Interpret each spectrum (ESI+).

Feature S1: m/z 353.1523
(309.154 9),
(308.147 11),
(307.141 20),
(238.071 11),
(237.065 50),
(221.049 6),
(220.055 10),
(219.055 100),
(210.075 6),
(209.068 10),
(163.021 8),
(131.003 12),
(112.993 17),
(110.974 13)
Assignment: Reads as metal adduct ion. RT 0.9 min.

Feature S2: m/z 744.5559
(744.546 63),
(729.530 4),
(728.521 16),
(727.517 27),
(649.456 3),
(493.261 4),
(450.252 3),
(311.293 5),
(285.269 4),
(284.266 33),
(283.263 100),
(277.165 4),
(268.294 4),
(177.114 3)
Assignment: Best ion formula, uncertain: C38H79O13+. What was isolated is the M+1 isotope of that ion. RT 7.1 min.

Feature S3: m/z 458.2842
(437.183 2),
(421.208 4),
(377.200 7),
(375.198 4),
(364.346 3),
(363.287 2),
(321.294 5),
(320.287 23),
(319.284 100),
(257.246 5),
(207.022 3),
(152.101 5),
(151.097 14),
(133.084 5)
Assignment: Likely formula C20H40O8S ([M+NH4]+, ion C20H44NO8S+). RT 6.0 min.
Possible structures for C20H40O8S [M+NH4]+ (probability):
CCCCCCCCCCCCOCCOCCOCCOS(=O)(=O)OC(C)=O (in silico), p=0.19
something else, p=0.81
Peak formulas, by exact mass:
m/z 151.097 C6H15O4+
m/z 257.246 C16H33O2+
m/z 319.284 C18H39O4+
m/z 377.200 C18H33O6S+ loss of C2H11NO2

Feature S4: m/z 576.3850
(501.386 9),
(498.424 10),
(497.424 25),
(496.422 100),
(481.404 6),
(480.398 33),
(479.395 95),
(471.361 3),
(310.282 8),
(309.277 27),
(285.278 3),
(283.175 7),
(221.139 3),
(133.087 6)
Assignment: Best ion formula, uncertain: C26H58NO10S+. RT 7.3 min.

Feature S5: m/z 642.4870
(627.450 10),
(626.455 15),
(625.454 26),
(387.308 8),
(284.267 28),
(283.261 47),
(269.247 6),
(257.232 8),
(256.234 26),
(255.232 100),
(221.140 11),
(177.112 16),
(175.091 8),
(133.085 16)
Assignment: Best ion formula, uncertain: C33H69O11+. What was isolated is the M+1 isotope of that ion. RT 6.9 min.

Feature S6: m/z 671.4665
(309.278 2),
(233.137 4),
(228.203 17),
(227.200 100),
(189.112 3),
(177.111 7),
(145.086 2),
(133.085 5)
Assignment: Best ion formula, uncertain: C33H67O13+. RT 5.9 min.
Peak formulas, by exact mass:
m/z 227.200 C14H27O2+
m/z 233.137 C11H21O5+

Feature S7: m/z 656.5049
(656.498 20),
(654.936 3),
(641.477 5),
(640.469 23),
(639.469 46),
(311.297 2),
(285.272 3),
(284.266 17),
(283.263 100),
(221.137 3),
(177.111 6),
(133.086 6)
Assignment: Best ion formula, uncertain: C34H71O11+. What was isolated is the M+1 isotope of that ion. RT 7.3 min.

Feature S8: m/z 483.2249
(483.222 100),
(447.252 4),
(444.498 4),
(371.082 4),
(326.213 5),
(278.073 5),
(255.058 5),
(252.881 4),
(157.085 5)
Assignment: Best ion formula, uncertain: C20H36N4NaO6S+. Another ion of the same compound would help confirm this. RT 2.4 min.
Peak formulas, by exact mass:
m/z 157.085 C8H13O3+
m/z 483.222 C20H36N4NaO6S+ precursor

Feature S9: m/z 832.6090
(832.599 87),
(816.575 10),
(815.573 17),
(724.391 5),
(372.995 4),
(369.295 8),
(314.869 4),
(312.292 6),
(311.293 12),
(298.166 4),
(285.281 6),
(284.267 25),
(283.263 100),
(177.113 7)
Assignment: Best ion formula, uncertain: C45H87NO10P+. RT 7.1 min.
Peak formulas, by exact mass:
m/z 283.263 C18H35O2+
m/z 298.166 C15H24NO5+
m/z 311.293 C20H39O2+
m/z 369.295 C22H41O4+
m/z 815.573 C45H84O10P+ loss of NH3
m/z 816.575 C44H83NO10P+ loss of CH4
m/z 832.599 C45H87NO10P+ precursor

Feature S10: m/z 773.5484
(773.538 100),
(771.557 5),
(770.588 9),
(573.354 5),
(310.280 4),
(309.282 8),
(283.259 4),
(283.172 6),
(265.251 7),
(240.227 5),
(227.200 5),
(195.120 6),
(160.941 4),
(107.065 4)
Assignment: Best ion formula, uncertain: C44H78NaO9+. Another ion of the same compound would help confirm this. RT 8.6 min.

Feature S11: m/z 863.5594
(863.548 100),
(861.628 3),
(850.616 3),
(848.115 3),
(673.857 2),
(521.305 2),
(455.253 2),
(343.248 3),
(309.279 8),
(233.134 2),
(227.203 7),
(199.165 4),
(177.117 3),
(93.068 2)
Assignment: Best ion formula, uncertain: C50H80NaO10+. Another ion of the same compound would help confirm this. RT 8.3 min.

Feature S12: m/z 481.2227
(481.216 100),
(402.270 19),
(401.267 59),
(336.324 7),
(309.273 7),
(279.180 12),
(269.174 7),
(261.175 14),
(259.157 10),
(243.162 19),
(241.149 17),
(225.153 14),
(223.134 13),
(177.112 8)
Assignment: The ion is C20H42KO8S+. Another ion of the same compound would help confirm this. RT 6.1 min.

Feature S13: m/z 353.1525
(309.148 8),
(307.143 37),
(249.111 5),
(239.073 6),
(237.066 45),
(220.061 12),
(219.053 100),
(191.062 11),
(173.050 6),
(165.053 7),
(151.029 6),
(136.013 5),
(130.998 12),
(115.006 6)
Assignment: Reads as metal adduct ion. RT 0.8 min.

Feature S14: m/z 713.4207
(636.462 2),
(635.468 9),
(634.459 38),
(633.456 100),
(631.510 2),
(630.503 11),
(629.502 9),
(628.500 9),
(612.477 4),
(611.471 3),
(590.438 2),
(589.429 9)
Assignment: Tentatively CCCCCCCCCCCCCCOCCOCCOCCOCCOCCOCCOCCOCCOCCOS(=O)(=O)O or a related isomer (C32H66O13S, [M+Na]+). RT 7.5 min.
Possible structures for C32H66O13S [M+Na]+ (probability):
CCCCCCCCCCCCCCOCCOCCOCCOCCOCCOCCOCCOCCOCCOS(=O)(=O)O, p=0.64
something else, p=0.36
Peak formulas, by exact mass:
m/z 589.429 C30H62NaO9+
m/z 633.456 C32H66NaO10+ loss of SO3

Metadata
Sample origin: Homo sapiens
Acquired on: maXis
Study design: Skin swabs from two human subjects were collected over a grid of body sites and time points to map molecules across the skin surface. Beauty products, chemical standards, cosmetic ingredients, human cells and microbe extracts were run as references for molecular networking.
This injection: material: skin swab
Title: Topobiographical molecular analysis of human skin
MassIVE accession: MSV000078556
